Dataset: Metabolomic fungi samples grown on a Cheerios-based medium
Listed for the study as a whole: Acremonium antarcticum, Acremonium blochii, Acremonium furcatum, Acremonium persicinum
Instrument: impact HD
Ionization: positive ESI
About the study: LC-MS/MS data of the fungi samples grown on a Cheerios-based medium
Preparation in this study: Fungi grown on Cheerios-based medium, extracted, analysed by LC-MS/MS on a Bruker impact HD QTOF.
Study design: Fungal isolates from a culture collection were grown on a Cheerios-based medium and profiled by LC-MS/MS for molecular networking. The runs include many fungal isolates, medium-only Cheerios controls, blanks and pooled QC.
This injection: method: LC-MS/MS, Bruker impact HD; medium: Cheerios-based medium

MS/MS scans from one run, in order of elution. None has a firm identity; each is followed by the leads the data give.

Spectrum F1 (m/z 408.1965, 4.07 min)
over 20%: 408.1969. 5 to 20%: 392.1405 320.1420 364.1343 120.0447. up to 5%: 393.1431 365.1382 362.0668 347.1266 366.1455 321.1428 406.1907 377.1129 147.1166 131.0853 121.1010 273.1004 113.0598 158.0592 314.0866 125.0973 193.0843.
Small ions: 147.1166 C11H15+, 131.0853 C10H11+, 121.1010 C9H13+, 113.0598 C6H9O2+.

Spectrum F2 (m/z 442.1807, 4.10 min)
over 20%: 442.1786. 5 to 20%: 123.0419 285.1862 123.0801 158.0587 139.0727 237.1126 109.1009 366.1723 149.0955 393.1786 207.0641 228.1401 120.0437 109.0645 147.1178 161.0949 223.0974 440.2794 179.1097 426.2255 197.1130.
Small ions: 109.1009 C8H13+.

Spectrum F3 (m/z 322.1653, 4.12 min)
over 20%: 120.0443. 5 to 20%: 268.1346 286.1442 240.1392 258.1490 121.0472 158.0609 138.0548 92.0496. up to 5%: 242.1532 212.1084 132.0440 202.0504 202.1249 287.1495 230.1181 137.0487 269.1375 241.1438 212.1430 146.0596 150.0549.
C17H24NO5+; most likely C17H23NO5 as [M+H]+. No structure assigned. Estimated probability 0.78.
Peak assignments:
286.1442: C17H20NO3+ (2 H2O lost)
268.1346: C17H18NO2+ (3 H2O lost)
258.1490: C16H20NO2+ (CH2O2 + H2O lost)
242.1532: C16H20NO+ (CH4O4 lost)
240.1392: C16H18NO+ (CH6O4 lost)
158.0609: C10H8NO+
138.0548: C7H8NO2+
120.0443: C7H6NO+
92.0496: C6H6N+
Structure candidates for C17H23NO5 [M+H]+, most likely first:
CCOC(=O)c1ccccc1NC(=O)CCC(C(=O)O)C(C)C (19%)
2-[3-(2-methoxycarbonylanilino)-3-oxopropyl]hexanoic acid, CCCCC(CCC(=O)Nc1ccccc1C(=O)OC)C(=O)O (3%)
other (78%)

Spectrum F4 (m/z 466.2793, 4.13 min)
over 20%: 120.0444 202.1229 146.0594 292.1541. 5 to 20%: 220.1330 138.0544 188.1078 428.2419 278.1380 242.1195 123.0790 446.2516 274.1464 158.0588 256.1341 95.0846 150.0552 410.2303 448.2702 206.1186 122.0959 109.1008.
Ion formula probably C25H40NO7+. A better scan would help confirm this. Estimated probability 0.81.
Peak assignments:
448.2702: C25H38NO6+ (H2O lost)
410.2303: C22H34O7+•
292.1541: C16H22NO4+
278.1380: C15H20NO4+
256.1341: C16H18NO2+
220.1330: C13H18NO2+
206.1186: C12H16NO2+
202.1229: C13H16NO+
188.1078: C12H14NO+
150.0552: C8H8NO2+
109.1008: C8H13+
95.0846: C7H11+

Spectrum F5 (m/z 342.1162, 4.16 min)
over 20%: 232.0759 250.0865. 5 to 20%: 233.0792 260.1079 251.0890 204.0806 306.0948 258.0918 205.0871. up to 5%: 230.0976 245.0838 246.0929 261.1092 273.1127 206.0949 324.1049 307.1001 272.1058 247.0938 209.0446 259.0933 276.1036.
Tentative formulas, best first: C19H20NO3S+ (score 0.77, explains 75%). If right, neutral C19H19NO3S, [M+H]+. Under C19H20NO3S+: peaks explained: 306.0948 C19H16NOS+, 260.1079 C18H14NO+, 258.0918 C18H12NO+, 250.0865 C16H12NO2+, 232.0759 C16H10NO+, 205.0871 C12H13O3+, 204.0806 C15H10N+.

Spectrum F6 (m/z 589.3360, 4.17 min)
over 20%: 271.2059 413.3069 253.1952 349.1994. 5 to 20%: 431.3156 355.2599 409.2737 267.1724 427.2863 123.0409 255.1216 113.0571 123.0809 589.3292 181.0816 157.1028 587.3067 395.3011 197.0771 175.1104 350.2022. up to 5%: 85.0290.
Precursor loses C6H12O6 to 409.2737.

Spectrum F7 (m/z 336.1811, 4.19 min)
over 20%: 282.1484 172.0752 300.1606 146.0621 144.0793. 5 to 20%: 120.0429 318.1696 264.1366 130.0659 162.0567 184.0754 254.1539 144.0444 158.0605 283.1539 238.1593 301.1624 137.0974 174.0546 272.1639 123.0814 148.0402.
Ion formula probably C18H26NO5+. A better scan would help confirm this. Estimated probability 0.84.
Peak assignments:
318.1696: C18H24NO4+ (H2O lost)
300.1606: C18H22NO3+ (2 H2O lost)
282.1484: C18H20NO2+ (3 H2O lost)
272.1639: C17H22NO2+ (CH2O2 + H2O lost)
264.1366: C15H20O4+•
254.1539: C17H20NO+ (CH6O4 lost)
238.1593: C17H20N+ (CH6O5 lost)
184.0754: C12H10NO+
174.0546: C10H8NO2+
172.0752: C11H10NO+
158.0605: C10H8NO+
148.0402: C8H6NO2+
144.0444: C9H6NO+
130.0659: C9H8N+

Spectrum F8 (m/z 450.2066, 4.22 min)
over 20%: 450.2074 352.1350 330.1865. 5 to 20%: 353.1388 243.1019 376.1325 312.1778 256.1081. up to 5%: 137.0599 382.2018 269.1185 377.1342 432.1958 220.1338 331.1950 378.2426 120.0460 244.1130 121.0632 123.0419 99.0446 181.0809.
Precursor loses H2O to 432.1958. Small ions: 99.0446 C5H7O2+.

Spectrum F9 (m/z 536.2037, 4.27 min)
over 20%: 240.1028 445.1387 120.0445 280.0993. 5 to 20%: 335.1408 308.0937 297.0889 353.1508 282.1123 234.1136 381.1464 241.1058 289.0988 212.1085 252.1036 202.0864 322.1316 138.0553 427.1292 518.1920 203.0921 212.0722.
Tentative formulas, best first: C28H30N3O8+ (score 0.38, explains 92%); C23H35N3NaO8S+ (score 0.20, explains 100%). Precursor loses C3H9NO2 to 445.1387. Small ions: 138.0553 C7H8NO2+.

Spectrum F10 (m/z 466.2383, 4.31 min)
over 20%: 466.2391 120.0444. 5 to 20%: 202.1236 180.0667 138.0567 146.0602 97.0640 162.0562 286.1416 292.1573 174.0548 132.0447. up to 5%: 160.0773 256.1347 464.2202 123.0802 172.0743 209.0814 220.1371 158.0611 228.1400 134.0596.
Unassigned.

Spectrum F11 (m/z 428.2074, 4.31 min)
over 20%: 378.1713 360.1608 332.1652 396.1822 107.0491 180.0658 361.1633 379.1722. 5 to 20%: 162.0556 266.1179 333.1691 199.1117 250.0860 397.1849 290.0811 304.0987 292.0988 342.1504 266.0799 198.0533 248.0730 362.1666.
C24H30NO6+; most likely C24H29NO6 as [M+H]+. No structure assigned. Estimated probability 0.85.
Peak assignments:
396.1822: C23H26NO5+ (CH4O lost)
378.1713: C23H24NO4+ (CH6O2 lost)
360.1608: C23H22NO3+ (CH8O3 lost)
342.1504: C23H20NO2+ (CH10O4 lost)
332.1652: C22H22NO2+ (C2H8O4 lost)
266.1179: C17H16NO2+
250.0860: C16H12NO2+
199.1117: C14H15O+
180.0658: C9H10NO3+
162.0556: C9H8NO2+
107.0491: C7H7O+

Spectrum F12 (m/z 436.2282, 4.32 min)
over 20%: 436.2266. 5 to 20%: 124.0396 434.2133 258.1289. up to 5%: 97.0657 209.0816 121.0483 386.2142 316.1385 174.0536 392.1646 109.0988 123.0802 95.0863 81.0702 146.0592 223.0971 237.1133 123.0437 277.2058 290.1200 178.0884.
Small ions: 124.0396 C6H6NO2+, 95.0863 C7H11+, 81.0702 C6H9+.

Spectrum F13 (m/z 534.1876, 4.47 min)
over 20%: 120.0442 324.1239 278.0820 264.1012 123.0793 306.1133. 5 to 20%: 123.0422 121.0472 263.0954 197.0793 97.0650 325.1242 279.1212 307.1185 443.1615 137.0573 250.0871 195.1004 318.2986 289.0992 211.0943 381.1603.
Small ions: 97.0650 C6H9O+.

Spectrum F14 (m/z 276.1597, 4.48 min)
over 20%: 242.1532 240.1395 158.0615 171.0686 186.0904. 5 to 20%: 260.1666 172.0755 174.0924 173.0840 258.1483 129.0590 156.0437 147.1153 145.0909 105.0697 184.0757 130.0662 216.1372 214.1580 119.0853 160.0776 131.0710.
C16H22NO3+; most likely C16H21NO3 as [M+H]+. No structure assigned.

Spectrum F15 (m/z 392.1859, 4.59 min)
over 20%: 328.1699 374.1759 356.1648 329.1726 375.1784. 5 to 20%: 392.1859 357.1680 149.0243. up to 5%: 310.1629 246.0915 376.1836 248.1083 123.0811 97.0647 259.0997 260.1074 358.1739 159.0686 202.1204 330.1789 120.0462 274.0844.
Ion formula probably C24H26NO4+. Estimated probability 0.80.
Peak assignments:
392.1859: C24H26NO4+ (precursor)
374.1759: C24H24NO3+ (H2O lost)
356.1648: C24H22NO2+ (2 H2O lost)
328.1699: C23H22NO+ (CH2O2 + H2O lost)
246.0915: C17H12NO+
149.0243: C8H5O3+
Structure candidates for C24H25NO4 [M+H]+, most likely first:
3-[4-(2-carboxyanilino)phenyl]adamantane-1-carboxylic acid, O=C(O)c1ccccc1Nc1ccc(C23CC4CC(CC(C(=O)O)(C4)C2)C3)cc1 (10%)
O=C1CCC2(O)C3Cc4ccc(O)c5c4C2(CCN3CCc2ccccc2)C1O5 (6%)
other (84%)
